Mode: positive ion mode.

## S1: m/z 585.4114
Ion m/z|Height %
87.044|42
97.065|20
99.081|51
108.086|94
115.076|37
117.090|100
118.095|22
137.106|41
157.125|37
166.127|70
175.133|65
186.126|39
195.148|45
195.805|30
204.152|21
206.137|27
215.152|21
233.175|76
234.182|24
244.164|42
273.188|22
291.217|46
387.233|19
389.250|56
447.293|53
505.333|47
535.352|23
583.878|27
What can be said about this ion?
Low-mass fragments fit 137.106 C8H13N2+, 115.076 C6H11O2+, 99.081 C6H11O+, 97.065 C6H9O+, 87.044 C4H7O2+. No confident formula. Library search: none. It comes off at 8.5 min.

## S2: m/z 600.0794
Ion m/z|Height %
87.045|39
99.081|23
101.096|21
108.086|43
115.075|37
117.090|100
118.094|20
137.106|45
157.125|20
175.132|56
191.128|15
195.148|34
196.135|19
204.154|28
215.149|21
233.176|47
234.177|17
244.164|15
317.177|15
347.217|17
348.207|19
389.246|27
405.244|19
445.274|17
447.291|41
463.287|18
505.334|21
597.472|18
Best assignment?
Low-mass fragments fit 115.075 C6H11O2+, 101.096 C6H13O+. No confident formula. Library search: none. It comes off at 8.5 min.

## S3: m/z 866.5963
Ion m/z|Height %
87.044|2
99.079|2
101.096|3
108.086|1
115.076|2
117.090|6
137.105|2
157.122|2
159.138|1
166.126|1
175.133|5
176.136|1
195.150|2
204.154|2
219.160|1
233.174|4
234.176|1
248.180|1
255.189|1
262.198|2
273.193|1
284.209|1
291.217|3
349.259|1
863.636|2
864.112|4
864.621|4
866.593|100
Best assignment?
Low-mass fragments fit 159.138 C9H19O2+, 115.076 C6H11O2+, 101.096 C6H13O+, 87.044 C4H7O2+. No confident formula. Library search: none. It comes off at 8.6 min.

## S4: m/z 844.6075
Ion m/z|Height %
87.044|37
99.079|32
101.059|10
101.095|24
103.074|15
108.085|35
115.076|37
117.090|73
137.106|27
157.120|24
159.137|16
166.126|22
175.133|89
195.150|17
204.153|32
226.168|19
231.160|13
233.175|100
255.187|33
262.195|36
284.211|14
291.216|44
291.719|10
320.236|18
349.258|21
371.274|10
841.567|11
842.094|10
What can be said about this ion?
Low-mass fragments fit 137.106 C8H13N2+, 87.044 C4H7O2+. No confident formula. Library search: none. It comes off at 8.6 min.

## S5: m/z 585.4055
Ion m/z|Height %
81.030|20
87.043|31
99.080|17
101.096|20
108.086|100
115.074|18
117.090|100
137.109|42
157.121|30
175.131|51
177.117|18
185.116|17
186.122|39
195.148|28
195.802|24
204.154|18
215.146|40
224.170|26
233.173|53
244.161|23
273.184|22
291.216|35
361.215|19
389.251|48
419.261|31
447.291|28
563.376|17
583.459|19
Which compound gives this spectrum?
Low-mass fragments fit 99.080 C6H11O+, 87.043 C4H7O2+. No confident formula. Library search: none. It comes off at 8.6 min.

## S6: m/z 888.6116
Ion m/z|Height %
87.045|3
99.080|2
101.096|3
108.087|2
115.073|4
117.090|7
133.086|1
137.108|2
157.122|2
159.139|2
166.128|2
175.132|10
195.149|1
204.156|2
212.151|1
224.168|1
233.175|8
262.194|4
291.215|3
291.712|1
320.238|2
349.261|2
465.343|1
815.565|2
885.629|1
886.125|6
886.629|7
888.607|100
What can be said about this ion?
Low-mass fragments fit 157.122 C9H17O2+, 137.108 C8H13N2+, 133.086 C6H13O3+, 101.096 C6H13O+, 99.080 C6H11O+, 87.045 C4H7O2+. No confident formula. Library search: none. It comes off at 8.5 min.

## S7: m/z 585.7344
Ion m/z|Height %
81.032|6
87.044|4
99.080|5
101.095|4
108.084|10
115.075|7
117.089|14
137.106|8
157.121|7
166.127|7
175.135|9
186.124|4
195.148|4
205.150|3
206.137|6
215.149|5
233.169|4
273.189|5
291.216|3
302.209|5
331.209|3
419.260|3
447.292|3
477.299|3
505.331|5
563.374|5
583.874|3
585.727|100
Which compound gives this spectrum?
Low-mass fragments fit 137.106 C8H13N2+, 115.075 C6H11O2+, 87.044 C4H7O2+. No confident formula. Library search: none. It comes off at 8.6 min.

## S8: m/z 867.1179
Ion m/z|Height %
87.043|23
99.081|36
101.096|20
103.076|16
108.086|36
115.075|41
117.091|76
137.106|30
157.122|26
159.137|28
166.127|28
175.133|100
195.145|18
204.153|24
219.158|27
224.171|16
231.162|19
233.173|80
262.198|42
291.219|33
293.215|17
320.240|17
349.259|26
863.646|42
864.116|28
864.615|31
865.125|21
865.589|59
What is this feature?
Low-mass fragments fit 157.122 C9H17O2+, 117.091 C6H13O2+, 103.076 C5H11O2+, 101.096 C6H13O+, 99.081 C6H11O+, 87.043 C4H7O2+. No confident formula. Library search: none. It comes off at 8.5 min.

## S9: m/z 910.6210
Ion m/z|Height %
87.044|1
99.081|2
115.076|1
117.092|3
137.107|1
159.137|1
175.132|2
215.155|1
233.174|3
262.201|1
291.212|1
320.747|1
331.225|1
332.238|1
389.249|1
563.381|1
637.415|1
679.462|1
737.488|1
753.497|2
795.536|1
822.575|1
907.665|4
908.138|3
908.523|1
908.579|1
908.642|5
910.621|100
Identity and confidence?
Low-mass fragments fit 137.107 C8H13N2+, 99.081 C6H11O+, 87.044 C4H7O2+. No confident formula. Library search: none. It comes off at 8.5 min.

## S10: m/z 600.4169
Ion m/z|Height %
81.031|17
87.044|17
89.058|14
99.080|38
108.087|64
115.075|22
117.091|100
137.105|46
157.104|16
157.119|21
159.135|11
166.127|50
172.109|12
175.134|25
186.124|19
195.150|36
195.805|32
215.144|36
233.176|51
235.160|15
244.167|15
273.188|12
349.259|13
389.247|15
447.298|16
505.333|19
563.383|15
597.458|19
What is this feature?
Low-mass fragments fit 99.080 C6H11O+, 87.044 C4H7O2+. No confident formula. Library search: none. It comes off at 8.5 min.

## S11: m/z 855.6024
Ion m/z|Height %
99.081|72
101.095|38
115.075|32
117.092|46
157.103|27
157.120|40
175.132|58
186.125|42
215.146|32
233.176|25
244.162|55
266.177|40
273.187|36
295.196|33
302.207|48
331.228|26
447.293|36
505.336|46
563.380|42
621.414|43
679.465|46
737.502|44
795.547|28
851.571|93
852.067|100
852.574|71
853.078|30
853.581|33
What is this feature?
Low-mass fragments fit 99.081 C6H11O+. No confident formula. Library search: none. It comes off at 8.5 min.

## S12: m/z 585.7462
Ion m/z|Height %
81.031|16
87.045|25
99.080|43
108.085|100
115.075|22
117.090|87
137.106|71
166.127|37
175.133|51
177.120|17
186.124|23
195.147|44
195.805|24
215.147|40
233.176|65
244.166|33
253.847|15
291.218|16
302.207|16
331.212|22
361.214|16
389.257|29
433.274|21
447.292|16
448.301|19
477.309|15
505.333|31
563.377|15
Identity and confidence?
Low-mass fragments fit 137.106 C8H13N2+, 115.075 C6H11O2+. No confident formula. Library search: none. It comes off at 8.5 min.

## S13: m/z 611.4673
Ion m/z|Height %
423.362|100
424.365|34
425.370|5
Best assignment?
Likely formula C39H62O5 ([M+H]+, ion C39H63O5+). Class: Prenol lipids. A better scan would help confirm this. It comes off at 8.6 min.
Assigned peaks: 423.362: C30H47O+ (loss of C9H16O4)

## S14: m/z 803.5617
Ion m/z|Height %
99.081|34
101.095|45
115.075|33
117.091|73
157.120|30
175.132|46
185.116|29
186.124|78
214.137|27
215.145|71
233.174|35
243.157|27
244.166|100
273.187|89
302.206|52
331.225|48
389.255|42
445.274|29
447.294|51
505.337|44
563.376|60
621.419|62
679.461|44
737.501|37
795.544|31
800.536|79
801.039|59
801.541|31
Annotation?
Low-mass fragments fit 117.091 C6H13O2+, 99.081 C6H11O+. No confident formula. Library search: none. It comes off at 8.6 min.

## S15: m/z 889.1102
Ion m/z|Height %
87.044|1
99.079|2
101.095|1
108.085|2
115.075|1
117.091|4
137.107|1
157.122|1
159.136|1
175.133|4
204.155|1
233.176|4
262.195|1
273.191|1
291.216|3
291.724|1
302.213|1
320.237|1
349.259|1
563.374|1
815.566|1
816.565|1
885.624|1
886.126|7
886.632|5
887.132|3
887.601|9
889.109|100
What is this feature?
Low-mass fragments fit 157.122 C9H17O2+, 137.107 C8H13N2+, 115.075 C6H11O2+, 87.044 C4H7O2+. No confident formula. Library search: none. It comes off at 8.5 min.
